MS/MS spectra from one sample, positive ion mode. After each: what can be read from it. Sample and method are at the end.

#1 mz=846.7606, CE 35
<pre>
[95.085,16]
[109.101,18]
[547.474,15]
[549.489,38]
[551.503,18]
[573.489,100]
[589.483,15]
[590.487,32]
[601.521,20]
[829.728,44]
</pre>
Fragments with one fitting formula: 109.101 C8H13+, 95.085 C7H11+. No confident formula. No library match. Observed at 625 s.

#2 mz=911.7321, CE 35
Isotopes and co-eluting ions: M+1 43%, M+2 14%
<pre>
[247.131,5] = C13H20NaO3+
[541.388,7] = C32H54NaO5+
[567.403,10] = C34H56NaO5+
[577.520,6] = C37H69O4+
[620.534,6]
[655.492,6] = C39H68NaO6+
[771.613,6]
[823.643,100] = C50H88NaO7+ (loss of C5H12O)
[893.721,43] = C55H98NaO7+ (loss of H2O)
[911.731,78] = C55H100NaO8+ (precursor)
</pre>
Best ion formula, uncertain: C55H100NaO8+. Observed at 626 s.

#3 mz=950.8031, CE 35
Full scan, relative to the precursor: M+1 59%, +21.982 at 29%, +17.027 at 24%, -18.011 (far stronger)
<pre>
[95.085,38] = C7H11+
[109.101,29] = C8H13+
[121.101,24]
[339.290,34] = C21H39O3+
[493.389,38] = C30H53O5+
[577.519,23] = C37H69O4+
[603.536,65] = C39H71O4+
[605.551,100] = C39H73O4+
[615.498,25]
[617.509,23]
</pre>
Best ion formula, uncertain: C57H108NO9+. This ion alone may not settle the call. Confidence 0.74. Observed at 628 s.

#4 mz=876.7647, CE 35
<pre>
[95.086,40] = C7H11+
[549.489,43] = C35H65O4+
[561.489,46] = C36H65O4+
[563.504,68] = C36H67O4+
[573.489,37] = C37H65O4+
[575.503,26] = C37H67O4+
[587.505,33] = C38H67O4+
[601.520,65] = C39H69O4+
[603.536,100] = C39H71O4+
[843.744,45]
</pre>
Best ion formula, uncertain: C54H102NO7+. Confidence 0.54. The spectrum may be mixed. Observed at 628 s.

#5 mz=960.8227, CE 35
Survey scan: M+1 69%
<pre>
[107.085,7] = C8H11+
[109.101,8] = C8H13+
[121.101,7]
[135.117,8]
[265.253,10] = C18H33O+
[277.216,23] = C18H29O2+
[339.290,14] = C21H39O3+
[599.504,14] = C39H67O4+
[603.536,92] = C39H71O4+
[615.499,100] = C39H67O5+
</pre>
Best ion formula, uncertain: C59H110NO8+. Observed at 628 s.

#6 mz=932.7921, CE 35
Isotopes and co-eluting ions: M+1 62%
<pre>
[95.085,22] = C7H11+
[121.101,15]
[261.222,23] = C18H29O+
[277.216,29] = C18H29O2+
[339.290,18] = C21H39O3+
[599.504,59] = C39H67O4+
[601.520,14] = C39H69O4+
[603.536,100] = C39H71O4+
[615.499,83] = C39H67O5+
[881.760,15]
</pre>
Ion C57H106NO8+, likely [M+NH4]+ of C57H102O8; structure open. Likely class: Glycerolipids. Confidence 0.96. Observed at 629 s.

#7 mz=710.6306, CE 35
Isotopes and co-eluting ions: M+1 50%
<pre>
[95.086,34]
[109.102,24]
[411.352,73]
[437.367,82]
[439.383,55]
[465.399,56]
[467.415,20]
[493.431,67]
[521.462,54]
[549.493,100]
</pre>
Composition C43H84NO6+; not identified further. This scan alone may not settle the call. Observed at 629 s.

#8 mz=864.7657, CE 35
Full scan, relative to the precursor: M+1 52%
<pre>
[95.085,14] = C7H11+
[261.221,13] = C18H29O+
[547.473,26] = C35H63O4+
[549.489,61] = C35H65O4+
[551.503,18] = C35H67O4+
[573.488,100]
[575.504,18] = C37H67O4+
[577.520,31] = C37H69O4+
[601.520,15]
[829.729,32] = C53H97O6+ (loss of H2O + NH3)
</pre>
Composition C53H102NO7+; not identified further. Likely class: Glycerolipids. Confidence 0.96. Observed at 630 s.

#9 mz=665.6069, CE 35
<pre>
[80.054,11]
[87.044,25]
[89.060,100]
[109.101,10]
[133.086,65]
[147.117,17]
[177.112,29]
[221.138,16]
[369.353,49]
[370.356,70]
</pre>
Likely the lipid CE 18:3 (C45H74O2, [M+NH4]+). The selected precursor is its M+1 isotope peak. Confidence 0.70. Observed at 632 s.

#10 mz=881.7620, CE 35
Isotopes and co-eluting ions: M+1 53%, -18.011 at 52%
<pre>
[95.085,20] = C7H11+
[261.222,15] = C18H29O+
[277.216,13] = C18H29O2+
[551.505,25] = C35H67O4+
[552.508,43]
[574.492,29]
[589.483,16] = C37H65O5+
[590.487,34]
[599.504,37] = C39H67O4+
[881.760,100] = C57H101O6+ (precursor)
</pre>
Best ion formula, uncertain: C57H101O6+. Confidence 0.57. Observed at 632 s.

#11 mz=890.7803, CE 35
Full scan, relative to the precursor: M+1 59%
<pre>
[95.085,29] = C7H11+
[243.211,23] = C18H27+
[261.222,66] = C18H29O+
[573.489,100] = C37H65O4+
[575.504,37] = C37H67O4+
[577.520,75] = C37H69O4+
[599.504,92]
[601.520,20] = C39H69O4+
[837.733,24] = C55H97O5+ (loss of 2 H2O + NH3)
[855.744,71] = C55H99O6+ (loss of H2O + NH3)
</pre>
Ion C55H104NO7+, likely [M+NH4]+ of C55H100O7; structure open. Confidence 0.96. Observed at 633 s.

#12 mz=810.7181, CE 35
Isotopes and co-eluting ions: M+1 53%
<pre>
[95.085,23] = C7H11+
[109.101,19] = C8H13+
[495.442,100] = C31H59O4+
[519.441,44]
[523.473,53] = C33H63O4+
[537.452,54] = C33H61O5+
[547.473,35]
[565.483,37] = C35H65O5+
[575.504,22]
[593.513,22] = C37H69O5+
</pre>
Best ion formula, uncertain: C49H96NO7+. Observed at 633 s.

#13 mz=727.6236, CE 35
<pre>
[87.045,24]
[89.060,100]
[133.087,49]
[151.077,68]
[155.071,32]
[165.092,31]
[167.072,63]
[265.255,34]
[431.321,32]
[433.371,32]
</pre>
Fragments with one fitting formula: 89.060 C4H9O2+, 87.045 C4H7O2+. Commonly read as 89.060 (polyethylene glycol unit), though other structures fit. No confident formula. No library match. Observed at 633 s.

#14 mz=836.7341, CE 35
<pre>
[95.085,15] = C7H11+
[521.458,45] = C33H61O4+
[523.473,27] = C33H63O4+
[537.452,16] = C33H61O5+
[547.473,12] = C35H63O4+
[549.489,31] = C35H65O4+
[563.468,100] = C35H63O5+
[573.489,14]
[577.520,12] = C37H69O4+
[591.499,37] = C37H67O5+
</pre>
Best ion formula, uncertain: C51H98NO7+. The spectrum may be mixed. Observed at 633 s.

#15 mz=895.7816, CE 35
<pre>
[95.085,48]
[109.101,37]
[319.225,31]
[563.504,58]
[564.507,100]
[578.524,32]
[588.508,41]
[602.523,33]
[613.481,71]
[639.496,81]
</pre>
Fragments with one fitting formula: 109.101 C8H13+, 95.085 C7H11+. No confident formula. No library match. The spectrum may be mixed. Observed at 634 s.

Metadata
Source: Homo sapiens
MS platform: Obitrap ID-X Tribrid
Time: 2-10 days (fresh, pre-placement)
Decomposition stage: Fresh
Method: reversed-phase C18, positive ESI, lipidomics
Material: tibial bone
Clinical group: deceased body donor
Data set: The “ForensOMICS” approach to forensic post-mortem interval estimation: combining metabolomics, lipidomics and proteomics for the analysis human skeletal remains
